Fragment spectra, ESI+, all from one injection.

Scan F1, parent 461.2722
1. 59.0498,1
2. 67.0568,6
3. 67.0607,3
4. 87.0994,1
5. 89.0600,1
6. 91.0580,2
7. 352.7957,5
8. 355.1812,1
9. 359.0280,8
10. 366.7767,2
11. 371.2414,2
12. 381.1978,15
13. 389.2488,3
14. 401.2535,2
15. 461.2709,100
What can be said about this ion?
Losses from the precursor: C2H4O2 to 401.2535. Ion formula probably C21H42NaO9+. This spectrum alone may not be enough to confirm it. tR 808 s.

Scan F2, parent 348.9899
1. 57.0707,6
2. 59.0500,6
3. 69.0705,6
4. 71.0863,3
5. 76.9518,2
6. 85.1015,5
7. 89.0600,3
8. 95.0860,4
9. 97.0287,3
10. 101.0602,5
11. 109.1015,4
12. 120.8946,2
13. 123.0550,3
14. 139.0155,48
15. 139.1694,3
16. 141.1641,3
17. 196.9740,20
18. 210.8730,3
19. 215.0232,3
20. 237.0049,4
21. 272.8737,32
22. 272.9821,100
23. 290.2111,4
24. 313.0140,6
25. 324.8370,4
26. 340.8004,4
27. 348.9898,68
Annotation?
[M+Na]+ of C9H18Cl3O4P; probably Tris(1-chloro-2-propyl)phosphate, CC(CCl)OP(=O)(OC(C)CCl)OC(C)CCl or a near isomer. Class: Organic phosphoric acids and derivatives. (p = 0.80). tR 800 s.
Structure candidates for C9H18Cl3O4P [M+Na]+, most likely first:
Tris(1-chloro-2-propyl)phosphate, CC(CCl)OP(=O)(OC(C)CCl)OC(C)CCl 0.47
Tris(3-chloropropyl) phosphate, O=P(OCCCCl)(OCCCCl)OCCCCl 0.09
Tris(2-chloropropyl) phosphate, CC(Cl)COP(=O)(OCC(C)Cl)OCC(C)Cl 0.06
bis(1-chloropropan-2-yl) 2-chloropropyl phosphate, CC(Cl)COP(=O)(OC(C)CCl)OC(C)CCl 0.05
none of these 0.33

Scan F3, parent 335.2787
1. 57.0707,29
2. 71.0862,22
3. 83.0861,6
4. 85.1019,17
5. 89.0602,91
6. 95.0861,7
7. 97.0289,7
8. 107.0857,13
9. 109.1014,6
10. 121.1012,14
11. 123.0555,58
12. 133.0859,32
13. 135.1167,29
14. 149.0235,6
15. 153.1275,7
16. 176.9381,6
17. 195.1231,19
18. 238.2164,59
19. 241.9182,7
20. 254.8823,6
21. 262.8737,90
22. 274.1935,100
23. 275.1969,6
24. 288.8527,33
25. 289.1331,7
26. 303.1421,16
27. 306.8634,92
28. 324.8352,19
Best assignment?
Ion formula probably C18H39O5+. Some main peaks are unassigned, so the spectrum may be mixed. tR 800 s.

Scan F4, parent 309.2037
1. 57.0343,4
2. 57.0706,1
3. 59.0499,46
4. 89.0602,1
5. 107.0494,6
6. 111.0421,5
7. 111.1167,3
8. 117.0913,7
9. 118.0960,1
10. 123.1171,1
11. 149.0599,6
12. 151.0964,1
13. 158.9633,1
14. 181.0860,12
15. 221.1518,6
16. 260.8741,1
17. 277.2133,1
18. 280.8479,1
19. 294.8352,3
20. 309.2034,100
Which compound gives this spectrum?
Tentatively 2,2,4-Trimethyl-1,3-pentadienol diisobutyrate, CC(C)C(=O)OCC(C)(C)C(OC(=O)C(C)C)C(C)C (C16H30O4, [M+Na]+). (p = 0.52). tR 807 s.
Structure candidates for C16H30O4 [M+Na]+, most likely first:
2,2,4-Trimethyl-1,3-pentadienol diisobutyrate, CC(C)C(=O)OCC(C)(C)C(OC(=O)C(C)C)C(C)C 0.52
none of these 0.48

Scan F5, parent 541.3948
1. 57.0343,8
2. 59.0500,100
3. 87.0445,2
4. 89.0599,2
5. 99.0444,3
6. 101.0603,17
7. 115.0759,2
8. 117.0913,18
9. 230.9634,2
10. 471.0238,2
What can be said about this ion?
[M+H]+ of C27H56O10, probably PPG (9), CC(O)COC(C)COC(C)COC(C)COC(C)COC(C)COC(C)COC(C)COC(C)CO. Class: Organooxygen compounds. (p = 0.71). tR 801 s.
Structure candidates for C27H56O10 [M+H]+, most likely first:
PPG (9), CC(O)COC(C)COC(C)COC(C)COC(C)COC(C)COC(C)COC(C)COC(C)CO 0.71
none of these 0.29

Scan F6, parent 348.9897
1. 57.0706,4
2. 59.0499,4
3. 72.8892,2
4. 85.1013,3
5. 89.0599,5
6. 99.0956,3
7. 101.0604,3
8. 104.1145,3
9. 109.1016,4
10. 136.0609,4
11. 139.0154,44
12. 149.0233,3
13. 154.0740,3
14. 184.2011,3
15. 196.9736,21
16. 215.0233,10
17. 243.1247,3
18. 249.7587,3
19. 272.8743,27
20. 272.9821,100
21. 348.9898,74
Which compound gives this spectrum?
[M+Na]+ of C9H18Cl3O4P; probably Tris(1-chloro-2-propyl)phosphate, CC(CCl)OP(=O)(OC(C)CCl)OC(C)CCl or a near isomer. Class: Organic phosphoric acids and derivatives. (p = 0.80). tR 807 s.
Structure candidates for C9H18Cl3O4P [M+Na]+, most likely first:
Tris(1-chloro-2-propyl)phosphate, CC(CCl)OP(=O)(OC(C)CCl)OC(C)CCl 0.47
Tris(3-chloropropyl) phosphate, O=P(OCCCCl)(OCCCCl)OCCCCl 0.09
Tris(2-chloropropyl) phosphate, CC(Cl)COP(=O)(OCC(C)Cl)OCC(C)Cl 0.06
bis(1-chloropropan-2-yl) 2-chloropropyl phosphate, CC(Cl)COP(=O)(OC(C)CCl)OC(C)CCl 0.05
none of these 0.33

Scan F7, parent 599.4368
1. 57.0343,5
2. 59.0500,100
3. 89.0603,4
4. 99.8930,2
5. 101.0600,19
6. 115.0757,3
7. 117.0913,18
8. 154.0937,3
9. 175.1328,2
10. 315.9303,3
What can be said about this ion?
Tentatively CC(O)COC(C)COC(C)COC(C)COC(C)COCC(C)OCC(C)OCC(C)OCC(C)OCC(C)O or a related isomer (C30H62O11, [M+H]+). Class: Organooxygen compounds. (p = 0.52). tR 805 s.
Structure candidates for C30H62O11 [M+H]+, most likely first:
PPG (10), CC(O)COC(C)COC(C)COC(C)COC(C)COC(C)COC(C)COC(C)COC(C)COC(C)CO 0.30
CC(O)COC(C)COC(C)COC(C)COC(C)COCC(C)OCC(C)OCC(C)OCC(C)OCC(C)O 0.13
none of these 0.57

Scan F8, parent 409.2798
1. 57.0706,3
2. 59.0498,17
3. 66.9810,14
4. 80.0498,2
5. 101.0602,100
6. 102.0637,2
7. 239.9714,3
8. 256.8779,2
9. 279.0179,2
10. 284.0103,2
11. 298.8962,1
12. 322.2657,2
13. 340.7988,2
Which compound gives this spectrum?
Ion C20H41O8+, likely [M+H]+ of C20H40O8; structure open. A better scan would help confirm this. (p = 0.74). tR 801 s.

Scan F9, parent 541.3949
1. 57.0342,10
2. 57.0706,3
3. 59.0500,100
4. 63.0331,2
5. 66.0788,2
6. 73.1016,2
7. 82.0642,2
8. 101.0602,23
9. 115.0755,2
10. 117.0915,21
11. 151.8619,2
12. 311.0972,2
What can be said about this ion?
[M+H]+ of C27H56O10, probably PPG (9), CC(O)COC(C)COC(C)COC(C)COC(C)COC(C)COC(C)COC(C)COC(C)CO. Class: Organooxygen compounds. (p = 0.71). tR 806 s.
Structure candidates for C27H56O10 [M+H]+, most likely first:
PPG (9), CC(O)COC(C)COC(C)COC(C)COC(C)COC(C)COC(C)COC(C)COC(C)CO 0.71
none of these 0.29

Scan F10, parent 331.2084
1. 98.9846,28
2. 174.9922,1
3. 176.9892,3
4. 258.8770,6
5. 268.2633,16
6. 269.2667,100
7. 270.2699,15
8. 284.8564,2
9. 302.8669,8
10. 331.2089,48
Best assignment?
Ion formula probably C15H32NaO6+. Another ion of the same compound would help confirm this. Some main peaks are unassigned, so the spectrum may be mixed. tR 801 s.

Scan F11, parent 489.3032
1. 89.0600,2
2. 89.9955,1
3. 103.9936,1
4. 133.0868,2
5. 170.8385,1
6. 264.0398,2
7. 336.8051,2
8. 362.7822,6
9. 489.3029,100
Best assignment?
The ion is C23H46NaO9+. Another ion of the same compound would help confirm this. tR 811 s.

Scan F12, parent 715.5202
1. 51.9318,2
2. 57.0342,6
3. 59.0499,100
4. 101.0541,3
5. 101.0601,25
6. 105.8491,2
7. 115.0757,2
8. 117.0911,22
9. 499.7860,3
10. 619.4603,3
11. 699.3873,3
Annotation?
[M+H]+ of C36H74O13, probably PPG (12), CC(O)COC(C)COC(C)COC(C)COC(C)COC(C)COC(C)COC(C)COC(C)COC(C)COC(C)COC(C)CO. Class: Organooxygen compounds. (p = 0.90). tR 803 s.
Structure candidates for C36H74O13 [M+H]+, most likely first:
PPG (12), CC(O)COC(C)COC(C)COC(C)COC(C)COC(C)COC(C)COC(C)COC(C)COC(C)COC(C)COC(C)CO 0.90
none of these 0.10

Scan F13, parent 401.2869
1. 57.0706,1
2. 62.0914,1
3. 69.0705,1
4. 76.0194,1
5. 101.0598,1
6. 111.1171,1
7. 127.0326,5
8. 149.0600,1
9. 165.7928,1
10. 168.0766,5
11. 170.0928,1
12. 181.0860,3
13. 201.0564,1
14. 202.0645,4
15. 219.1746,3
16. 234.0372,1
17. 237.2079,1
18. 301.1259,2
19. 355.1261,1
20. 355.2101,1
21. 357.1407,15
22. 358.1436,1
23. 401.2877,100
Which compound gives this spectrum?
Fragments with one fitting formula: 170.0928 C7H12N3O2+, 111.1171 C8H15+, 69.0705 C5H9+, 57.0706 C4H9+. tR 803 s.

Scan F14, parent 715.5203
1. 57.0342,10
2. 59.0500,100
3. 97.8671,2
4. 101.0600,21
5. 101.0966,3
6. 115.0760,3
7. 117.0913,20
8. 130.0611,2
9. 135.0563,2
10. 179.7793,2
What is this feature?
[M+H]+ of C36H74O13, probably PPG (12), CC(O)COC(C)COC(C)COC(C)COC(C)COC(C)COC(C)COC(C)COC(C)COC(C)COC(C)COC(C)CO. Class: Organooxygen compounds. (p = 0.90). tR 808 s.
Structure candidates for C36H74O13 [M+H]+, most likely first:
PPG (12), CC(O)COC(C)COC(C)COC(C)COC(C)COC(C)COC(C)COC(C)COC(C)COC(C)COC(C)COC(C)CO 0.90
none of these 0.10

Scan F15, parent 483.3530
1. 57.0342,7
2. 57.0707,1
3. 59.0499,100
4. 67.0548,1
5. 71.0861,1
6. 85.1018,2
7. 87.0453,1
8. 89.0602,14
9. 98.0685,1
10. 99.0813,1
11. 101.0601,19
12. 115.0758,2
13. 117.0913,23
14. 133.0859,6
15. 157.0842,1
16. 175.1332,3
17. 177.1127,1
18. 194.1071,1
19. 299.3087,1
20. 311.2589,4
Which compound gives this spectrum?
[M+H]+ of C24H50O9; probably PPG (8), CC(O)COC(C)COC(C)COC(C)COC(C)COC(C)COC(C)COC(C)CO or a near isomer. Class: Organooxygen compounds. (p = 0.90). tR 810 s.
Structure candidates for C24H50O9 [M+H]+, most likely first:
PPG (8), CC(O)COC(C)COC(C)COC(C)COC(C)COC(C)COC(C)COC(C)CO 0.22
CC(O)COC(C)COC(C)COC(C)COCC(C)OCC(C)OCC(C)OCC(C)O 0.12
none of these 0.66

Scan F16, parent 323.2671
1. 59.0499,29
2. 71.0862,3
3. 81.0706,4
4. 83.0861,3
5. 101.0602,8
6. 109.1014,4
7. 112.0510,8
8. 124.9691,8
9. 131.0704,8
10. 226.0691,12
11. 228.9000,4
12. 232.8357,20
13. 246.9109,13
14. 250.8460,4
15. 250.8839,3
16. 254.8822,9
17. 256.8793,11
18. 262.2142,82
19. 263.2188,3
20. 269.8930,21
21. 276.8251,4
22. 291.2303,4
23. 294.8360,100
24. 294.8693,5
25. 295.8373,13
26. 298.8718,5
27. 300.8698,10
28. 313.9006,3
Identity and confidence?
Fragments with one fitting formula: 112.0510 C4H6N3O+, 101.0602 C5H9O2+. tR 811 s.

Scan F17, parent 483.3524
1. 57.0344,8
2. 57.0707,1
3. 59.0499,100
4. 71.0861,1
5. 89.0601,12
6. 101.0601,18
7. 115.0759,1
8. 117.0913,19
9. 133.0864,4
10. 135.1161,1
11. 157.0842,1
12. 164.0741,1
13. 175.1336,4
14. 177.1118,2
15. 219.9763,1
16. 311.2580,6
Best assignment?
Tentatively PPG (8), CC(O)COC(C)COC(C)COC(C)COC(C)COC(C)COC(C)COC(C)CO (C24H50O9, [M+H]+). Class: Organooxygen compounds. (p = 0.57). tR 804 s.
Structure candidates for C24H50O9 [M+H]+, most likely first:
PPG (8), CC(O)COC(C)COC(C)COC(C)COC(C)COC(C)COC(C)COC(C)CO 0.57
none of these 0.43

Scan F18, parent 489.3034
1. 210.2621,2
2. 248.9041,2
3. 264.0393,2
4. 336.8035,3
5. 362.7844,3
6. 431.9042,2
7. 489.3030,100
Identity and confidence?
The ion is C23H46NaO9+. Another ion of the same compound would help confirm this. tR 805 s.

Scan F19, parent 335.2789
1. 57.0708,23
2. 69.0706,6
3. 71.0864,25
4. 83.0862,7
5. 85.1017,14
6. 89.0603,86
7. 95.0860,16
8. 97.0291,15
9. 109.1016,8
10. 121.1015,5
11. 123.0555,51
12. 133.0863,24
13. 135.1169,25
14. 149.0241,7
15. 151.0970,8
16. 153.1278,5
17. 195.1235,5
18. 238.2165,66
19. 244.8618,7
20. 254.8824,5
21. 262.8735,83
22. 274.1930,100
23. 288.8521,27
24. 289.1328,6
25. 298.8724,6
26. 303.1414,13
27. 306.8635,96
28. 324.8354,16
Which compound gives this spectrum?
Ion formula probably C18H39O5+. Some main peaks are unassigned, so the spectrum may be mixed. tR 808 s.

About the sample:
Source: Vulcanidas insolatus
Mass spectrometer: Q Exactive
Preparation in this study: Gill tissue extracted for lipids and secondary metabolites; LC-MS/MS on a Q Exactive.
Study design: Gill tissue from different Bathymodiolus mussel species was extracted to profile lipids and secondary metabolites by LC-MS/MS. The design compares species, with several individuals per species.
Material: gill tissue
Study: Bathymodiolus comp
